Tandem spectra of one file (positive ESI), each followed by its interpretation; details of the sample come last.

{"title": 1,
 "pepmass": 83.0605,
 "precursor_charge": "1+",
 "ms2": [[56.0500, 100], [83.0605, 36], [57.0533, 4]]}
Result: C4H7N2+; most likely C4H6N2 as [M+H]+. No structure assigned. (p = 0.95). RT 5.7 min.
Structure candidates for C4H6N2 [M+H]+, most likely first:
39% Fomepizole, Cc1cn[nH]c1
9% 4-methylimidazole, Cc1cnc[nH]1
52% none of these
Annotated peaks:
56.0500 C3H6N+ (HCN lost)
83.0605 precursor

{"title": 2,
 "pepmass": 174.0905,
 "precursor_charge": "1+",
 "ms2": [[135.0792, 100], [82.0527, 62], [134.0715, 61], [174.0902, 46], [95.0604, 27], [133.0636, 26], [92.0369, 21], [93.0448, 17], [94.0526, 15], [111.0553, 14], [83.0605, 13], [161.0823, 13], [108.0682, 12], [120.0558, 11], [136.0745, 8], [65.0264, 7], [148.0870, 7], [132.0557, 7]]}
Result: Unassigned. RT 5.7 min.

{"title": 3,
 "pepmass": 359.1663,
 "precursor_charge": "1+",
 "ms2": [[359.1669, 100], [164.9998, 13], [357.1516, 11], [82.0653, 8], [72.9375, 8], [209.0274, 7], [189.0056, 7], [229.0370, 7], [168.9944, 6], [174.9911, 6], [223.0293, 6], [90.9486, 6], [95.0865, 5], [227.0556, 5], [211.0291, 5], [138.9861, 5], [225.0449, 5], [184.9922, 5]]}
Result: Probably not a sample metabolite as such: iron adduct ion, FeC15H33N3OS+. (p = 0.56). RT 5.7 min.

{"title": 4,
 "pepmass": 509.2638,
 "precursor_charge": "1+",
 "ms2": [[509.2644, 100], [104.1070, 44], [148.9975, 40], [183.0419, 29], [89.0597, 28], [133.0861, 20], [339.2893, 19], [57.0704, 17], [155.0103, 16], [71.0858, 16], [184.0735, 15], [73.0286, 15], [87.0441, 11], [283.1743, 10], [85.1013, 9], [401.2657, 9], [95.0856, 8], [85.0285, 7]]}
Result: Low-mass fragments fit 104.1070 C5H14NO+, 95.0856 C7H11+, 89.0597 C4H9O2+, 87.0441 C4H7O2+, 85.1013 C6H13+, 85.0285 C4H5O2+, 73.0286 C3H5O2+, 71.0858 C5H11+, 57.0704 C4H9+. Possible markers: 104.1070 (choline), 89.0597 (polyethylene glycol unit). RT 5.7 min.

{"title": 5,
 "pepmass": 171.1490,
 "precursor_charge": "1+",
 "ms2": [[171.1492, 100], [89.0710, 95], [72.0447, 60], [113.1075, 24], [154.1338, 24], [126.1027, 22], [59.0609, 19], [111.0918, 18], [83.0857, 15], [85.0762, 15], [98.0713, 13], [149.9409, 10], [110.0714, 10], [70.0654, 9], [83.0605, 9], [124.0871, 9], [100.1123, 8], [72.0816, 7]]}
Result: [M+H]+ of C9H18N2O; best candidate, uncertain: 3-Cyclohexyl-1,1-dimethylurea, CN(C)C(=O)NC1CCCCC1. (p = 0.64). RT 5.7 min.
Structure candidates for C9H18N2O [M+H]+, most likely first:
64% 3-Cyclohexyl-1,1-dimethylurea, CN(C)C(=O)NC1CCCCC1
36% none of these
Annotated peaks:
59.0609 C2H7N2+
70.0654 C4H8N+
72.0447 C3H6NO+ (C6H13N lost)
72.0816 C4H10N+ (C5H9NO lost)
83.0605 C4H7N2+ (C5H12O lost)
83.0857 C6H11+ (C3H8N2O lost)
85.0762 C4H9N2+ (C5H10O lost)
89.0710 C3H9N2O+ (C6H10 lost)
100.1123 C6H14N+ (C3H5NO lost)
111.0918 C6H11N2+ (C3H8O lost)
113.1075 C6H13N2+ (C3H6O lost)
171.1492 precursor

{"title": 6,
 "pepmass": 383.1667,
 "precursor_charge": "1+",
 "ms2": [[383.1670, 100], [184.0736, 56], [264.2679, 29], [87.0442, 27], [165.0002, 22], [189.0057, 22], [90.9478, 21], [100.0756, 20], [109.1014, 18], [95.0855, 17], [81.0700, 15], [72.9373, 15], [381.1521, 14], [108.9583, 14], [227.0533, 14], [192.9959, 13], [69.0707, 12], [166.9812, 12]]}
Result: Probably not a sample metabolite as such: iron adduct ion, FeC14H35N2O4S+. A better scan would help confirm this. (p = 0.75). RT 5.7 min.

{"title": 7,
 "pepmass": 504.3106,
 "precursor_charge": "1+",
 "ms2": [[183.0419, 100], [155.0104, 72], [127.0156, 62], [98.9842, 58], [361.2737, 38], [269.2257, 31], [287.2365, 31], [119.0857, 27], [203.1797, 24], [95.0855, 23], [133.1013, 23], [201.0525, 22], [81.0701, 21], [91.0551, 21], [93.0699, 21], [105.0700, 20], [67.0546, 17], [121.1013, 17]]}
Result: C25H47NO7P+; most likely C25H43O7P as [M+NH4]+. No structure assigned. (p = 0.89). RT 5.7 min.
Structure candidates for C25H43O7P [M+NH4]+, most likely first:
17% CCCCCC=CCC=CCC=CCC=CCCCC(=O)OCC(O)COP(=O)(O)OCC (in silico)
4% CCCCCC=CCC=CCC=CCC=CCCCC(=O)OC(CO)COP(=O)(O)OCC (in silico)
79% none of these
Annotated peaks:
67.0546 C5H7+
81.0701 C6H9+
91.0551 C7H7+
93.0699 C7H9+
95.0855 C7H11+
98.9842 H4O4P+
105.0700 C8H9+
119.0857 C9H11+
121.1013 C9H13+
127.0156 C2H8O4P+
133.1013 C10H13+
155.0104 C3H8O5P+
183.0419 C5H12O5P+
201.0525 C5H14O6P+
203.1797 C15H23+
269.2257 C20H29+
287.2365 C20H31O+
361.2737 C23H37O3+

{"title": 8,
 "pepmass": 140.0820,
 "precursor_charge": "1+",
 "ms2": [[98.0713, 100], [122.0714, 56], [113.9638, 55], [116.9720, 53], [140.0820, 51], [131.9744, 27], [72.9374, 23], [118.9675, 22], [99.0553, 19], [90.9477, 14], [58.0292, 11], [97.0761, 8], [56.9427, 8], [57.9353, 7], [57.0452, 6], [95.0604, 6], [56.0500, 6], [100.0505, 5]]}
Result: C6H10N3O+; most likely C6H9N3O as [M+H]+. No structure assigned. RT 5.7 min.

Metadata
Species: Mus musculus
Mass spectrometer: Q-Exactive
Preparation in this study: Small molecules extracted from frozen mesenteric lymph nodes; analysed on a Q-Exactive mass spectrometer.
Genotype: LDLR knockout
Material: mesenteric lymph node
Treatment: room air control
Medium: high-fat diet
Latitude and longitude as deposited: 32.84 N, 117.26 W
Time: 6 weeks
Title: Mouse Mesenteric Lymph Node Metabolites
Repository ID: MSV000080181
